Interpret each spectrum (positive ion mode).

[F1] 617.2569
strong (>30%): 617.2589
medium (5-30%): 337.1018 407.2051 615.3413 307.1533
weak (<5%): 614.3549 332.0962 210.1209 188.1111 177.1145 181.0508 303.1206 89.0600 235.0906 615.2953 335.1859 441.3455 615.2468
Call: Best ion formula, uncertain: C30H42NaO12+. A better scan would help confirm this. tR 208 s.

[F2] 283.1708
strong (>30%): 107.0493 [C7H7O+]
medium (5-30%): 189.1273 [C13H17O+ (C6H6O lost)] 108.0503 195.0524 267.1650 213.0415 133.0670 204.0390 267.1935 237.9775 163.0787 199.0335 245.2338 265.1029 266.1597 267.0196 235.0918 265.1469
Call: Best ion formula, uncertain: C19H23O2+. A better scan would help confirm this. Estimated probability 0.81. tR 208 s.

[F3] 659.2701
strong (>30%): 181.0492 [C9H9O4+]
medium (5-30%): 343.1024 [C15H19O9+] 182.0527 337.1057 [C20H17O5+] 199.0594 [C9H11O5+] 107.0494 [C7H7O+] 281.1541 [C19H21O2+] 656.3644 299.1647 [C19H23O3+] 349.1979 365.1365 [C22H21O5+] 345.1642 [C27H21+] 361.0484 351.2163 [C20H31O5+]
weak (<5%): 525.2166 209.0815 [C11H13O4+] 346.1383 487.2111
Call: Ion C34H43O13+, likely [M+H]+ of C34H42O13; structure open. Estimated probability 0.71. tR 209 s.
Ranked candidates for C34H42O13 [M+H]+: 13% COc1cc(C(=O)OCC2OC(OC(CCc3ccc(O)cc3)CC(O)CCc3ccc(O)cc3)C(O)C(O)C2O)cc(OC)c1O (in silico); 87% something else

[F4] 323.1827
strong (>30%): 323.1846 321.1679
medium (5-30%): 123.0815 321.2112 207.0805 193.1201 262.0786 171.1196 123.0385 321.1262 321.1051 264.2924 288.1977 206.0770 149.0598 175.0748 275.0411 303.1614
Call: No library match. No confident formula. Fragments with one fitting formula: 123.0815 C8H11O+. tR 210 s.

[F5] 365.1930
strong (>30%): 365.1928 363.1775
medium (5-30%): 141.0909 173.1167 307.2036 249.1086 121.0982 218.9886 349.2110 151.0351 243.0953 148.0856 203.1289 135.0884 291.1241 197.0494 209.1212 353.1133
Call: Best ion formula, uncertain: C18H30NaO6+. A better scan would help confirm this. tR 211 s.

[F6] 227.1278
strong (>30%): 227.1276 [C12H19O4+ precursor] 163.1118 [C11H15O+ (CH2O2 + H2O lost)]
medium (5-30%): 135.1173 [C10H15+ (C2H4O4 lost)] 181.1215 [C11H17O2+ (CH2O2 lost)] 93.0715 121.1003 145.1017 [C11H13+ (CH6O4 lost)] 99.0456 209.1167 [C12H17O3+ (H2O lost)] 182.1227
weak (<5%): 107.0834 149.0610 164.1129 107.0483 [C7H7O+] 119.0846 [C9H11+] 105.0378 83.0864 [C6H11+] 117.0717
Call: Ion C12H19O4+, likely [M+H]+ of C12H18O4; structure open. A better scan would help confirm this. Estimated probability 0.85. tR 211 s.

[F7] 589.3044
strong (>30%): 365.1373 343.1656 [C19H23N2O4+] 589.2987 [C33H41N4O6+ precursor]
medium (5-30%): 344.1693 249.1090 [C9H17N2O6+] 366.1398 227.1248 [C7H19N2O6+] 301.0978 [C19H13N2O2+] 365.2008 [C26H25N2+] 361.1938 [C28H25+] 464.2151 163.0765 [C10H11O2+] 279.1252 [C16H15N4O+] 164.0698 363.1781 219.0624 [C7H11N2O6+] 365.0813 367.0559
Call: Ion C33H41N4O6+, likely [M+H]+ of C33H40N4O6; structure open. A better scan would help confirm this. Estimated probability 0.86. tR 211 s.
Ranked candidates for C33H40N4O6 [M+H]+: 47% C=CC1=C(C)C(CC2=NC(=Cc3[nH]c(CC4NC(=O)C(C)=C4CC)c(C)c3CCC(=O)O)C(CCC(=O)O)=C2C)NC1=O; 53% something else

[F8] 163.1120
strong (>30%): 105.0334 [C7H5O+ (C4H10 lost)]
medium (5-30%): 106.0367 116.9684 145.1020 [C11H13+ (H2O lost)] 151.0742 151.0530 163.1133 [C11H15O+ precursor] 121.0673 137.0483 151.1617 133.1019 [C10H13+ (CH2O lost)] 79.0537 [C6H7+ (C5H8O lost)] 149.0612 93.0669 123.0470 137.0970 [C9H13O+ (C2H2 lost)] 97.0642 [C6H9O+ (C5H6 lost)]
Call: Ion C11H15O+, likely [M+H]+ of C11H14O; structure open. Estimated probability 0.73. tR 212 s.
Ranked candidates for C11H14O [M+H]+: 14% 3-butan-2-yl-3H-cyclopenta[c]furan, CCC(C)C1OC=C2C=CC=C21; 7% 2-[(1R)-cyclohepta-2,5-dien-1-yl]-3-ethenyloxirane, C=CC1OC1C1C=CCC=CC1; 6% CC(C)c1ccc(CC=O)cc1; 73% something else

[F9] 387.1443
strong (>30%): 369.1353 [C21H21O6+ (H2O lost)] 337.1066 [C20H17O5+ (CH6O2 lost)] 387.1436 [C21H23O7+ precursor]
medium (5-30%): 351.1216 [C21H19O5+ (2 H2O lost)] 191.0701 [C11H11O3+] 357.1307 305.0834 167.0682 319.0963 [C20H15O4+ (CH8O3 lost)] 306.0912 338.1162 [C20H18O5+•] 385.2174 259.0730 177.0531 370.1387 249.0897 339.1211 [C20H19O5+ (CH4O2 lost)] 125.0569
Call: Best ion formula, uncertain: C21H23O7+. Estimated probability 0.60. tR 213 s.
Ranked candidates for C21H22O7 [M+H]+: 20% COc1cc(C2Oc3c(OC)cc(C=CC=O)cc3C2CO)cc(OC)c1O; 80% something else

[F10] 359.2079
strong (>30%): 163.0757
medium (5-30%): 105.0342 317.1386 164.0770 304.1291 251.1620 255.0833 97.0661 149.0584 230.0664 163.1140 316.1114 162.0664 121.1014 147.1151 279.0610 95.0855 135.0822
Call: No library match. No confident formula. Fragments with one fitting formula: 121.1014 C9H13+, 95.0855 C7H11+. tR 213 s.

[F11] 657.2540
strong (>30%): 181.0500 [C9H9O4+]
medium (5-30%): 343.0997 182.0513 343.1474 [C27H19+] 655.3311 199.0616 107.0491 [C7H7O+] 615.4592 123.0380 335.1454 140.0406 654.3896 337.1021 372.2266 445.2544 655.3956 155.0689 297.1427
Call: Best ion formula, uncertain: C34H41O13+. Estimated probability 0.82. tR 215 s.

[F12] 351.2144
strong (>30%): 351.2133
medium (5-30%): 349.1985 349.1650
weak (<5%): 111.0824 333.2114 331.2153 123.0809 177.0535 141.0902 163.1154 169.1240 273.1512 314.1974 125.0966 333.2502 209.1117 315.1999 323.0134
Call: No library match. No confident formula. Fragments with one fitting formula: 125.0966 C8H13O+, 123.0809 C8H11O+. tR 216 s.

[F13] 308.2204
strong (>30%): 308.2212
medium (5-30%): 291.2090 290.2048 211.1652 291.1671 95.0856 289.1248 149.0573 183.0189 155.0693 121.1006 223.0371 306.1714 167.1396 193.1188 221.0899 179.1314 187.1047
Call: Best ion formula, uncertain: C18H30NO3+. A better scan would help confirm this. tR 216 s.

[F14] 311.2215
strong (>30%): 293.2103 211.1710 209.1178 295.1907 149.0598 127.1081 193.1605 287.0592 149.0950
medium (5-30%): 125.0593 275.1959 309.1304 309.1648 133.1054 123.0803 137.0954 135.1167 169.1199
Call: Ion C18H31O4+, likely [M+H]+ of C18H30O4; structure open. tR 218 s.

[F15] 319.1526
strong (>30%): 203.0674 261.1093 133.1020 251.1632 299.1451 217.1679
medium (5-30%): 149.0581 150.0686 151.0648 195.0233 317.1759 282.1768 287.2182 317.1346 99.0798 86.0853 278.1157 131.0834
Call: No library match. No confident formula. Fragments with one fitting formula: 133.1020 C10H13+. tR 220 s.

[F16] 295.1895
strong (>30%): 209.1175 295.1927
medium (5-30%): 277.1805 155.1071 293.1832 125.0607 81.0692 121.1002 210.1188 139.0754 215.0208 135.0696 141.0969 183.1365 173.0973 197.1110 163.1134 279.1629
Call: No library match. Tentative formulas, best first: C17H27O4+ (score 0.93, explains 43%). If right, neutral C17H26O4, [M+H]+. Assuming C17H27O4+: fragments: 277.1805 C17H25O3+, 209.1175 C12H17O3+, 155.1071 C9H15O2+, 139.0754 C8H11O2+, 125.0607 C7H9O2+, 81.0692 C6H9+. Precursor loses H2O to 277.1805. tR 222 s.

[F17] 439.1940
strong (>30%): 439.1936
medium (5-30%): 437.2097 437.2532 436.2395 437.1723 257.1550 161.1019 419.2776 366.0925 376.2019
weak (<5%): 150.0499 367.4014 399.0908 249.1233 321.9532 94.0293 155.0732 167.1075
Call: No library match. No confident formula. Fragments with one fitting formula: 167.1075 C10H15O2+, 94.0293 C5H4NO+. tR 222 s.

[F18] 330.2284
strong (>30%): 149.0602 [C9H9O2+] 295.1917 [C17H27O4+ (H2O + NH3 lost)] 209.1186
medium (5-30%): 105.0337 [C7H5O+] 125.0595 [C7H9O2+] 127.1177 130.1226 296.1905 121.1055 181.1195 191.1062 294.1753 161.0962 [C11H13O+] 149.0295 155.1040 210.1240 135.1163 [C10H15+] 154.0968
Call: Best ion formula, uncertain: C17H32NO5+. Estimated probability 0.61. tR 222 s.

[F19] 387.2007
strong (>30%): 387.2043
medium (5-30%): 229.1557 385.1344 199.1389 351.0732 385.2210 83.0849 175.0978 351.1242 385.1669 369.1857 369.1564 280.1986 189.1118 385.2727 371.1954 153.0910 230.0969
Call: The ion is C19H31O8+. Another ion of the same compound would help confirm this. Much of the strong signal is not assigned to this ion. tR 223 s.

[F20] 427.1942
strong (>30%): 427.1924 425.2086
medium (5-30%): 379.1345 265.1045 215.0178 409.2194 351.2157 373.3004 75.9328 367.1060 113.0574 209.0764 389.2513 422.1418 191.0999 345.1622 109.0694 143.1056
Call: The ion is C19H32NaO9+. Another ion of the same compound would help confirm this. tR 224 s.

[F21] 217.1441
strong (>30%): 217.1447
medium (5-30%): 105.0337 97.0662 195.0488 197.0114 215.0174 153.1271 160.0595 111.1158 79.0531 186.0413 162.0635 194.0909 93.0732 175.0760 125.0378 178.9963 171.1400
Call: Best ion formula, uncertain: C11H21O4+. tR 225 s.

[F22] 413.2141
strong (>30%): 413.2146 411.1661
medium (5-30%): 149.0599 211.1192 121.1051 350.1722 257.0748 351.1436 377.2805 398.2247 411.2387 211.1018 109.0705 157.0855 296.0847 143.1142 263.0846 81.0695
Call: Best ion formula, uncertain: C20H30N4NaO4+. Another ion of the same compound would help confirm this. tR 225 s.

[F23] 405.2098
strong (>30%): 387.2012 [C19H31O8+ (H2O lost)] 227.1281 [C12H19O4+] 245.1400 [C12H21O5+] 189.1129 [C9H17O4+] 125.0949
medium (5-30%): 199.0975 [C10H15O4+] 388.2069 97.0652 [C6H9O+] 217.1046 385.2166 231.1230 [C11H19O5+] 217.1468 213.1147 123.0810 [C8H11O+] 163.0763 [C10H11O2+] 243.1188 125.0595 [C7H9O2+] 143.0708 [C7H11O3+]
Call: Best ion formula, uncertain: C19H33O9+. tR 226 s.

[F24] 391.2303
strong (>30%): 373.2229 [C19H33O7+ (H2O lost)] 231.1217 [C11H19O5+] 355.2083 389.1920
medium (5-30%): 217.1420 157.0868 [C8H13O3+] 213.1107 175.0945 389.2287 245.1392 [C12H21O5+] 131.0860 [C10H11+] 83.0855 [C6H11+] 203.1288 [C10H19O4+] 374.2293 97.1022 [C7H13+] 346.1417 289.1633 [C14H25O6+] 85.0575
Call: Best ion formula, uncertain: C19H35O8+. tR 226 s.

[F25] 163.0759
strong (>30%): 105.0334 [C7H5O+ (C3H6O lost)] 163.0755 [C10H11O2+ precursor]
medium (5-30%): 160.0725
weak (<5%): 79.0496 99.0786 77.0392 149.0629 143.0006
Call: Best ion formula, uncertain: C10H11O2+. Possibly formed in the source. Estimated probability 0.88. tR 229 s.

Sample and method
Acquired on: maXis
Run type: blank
Title: Danone fermentation study
Keywords: fecal, fermentation, fermented foods
MassIVE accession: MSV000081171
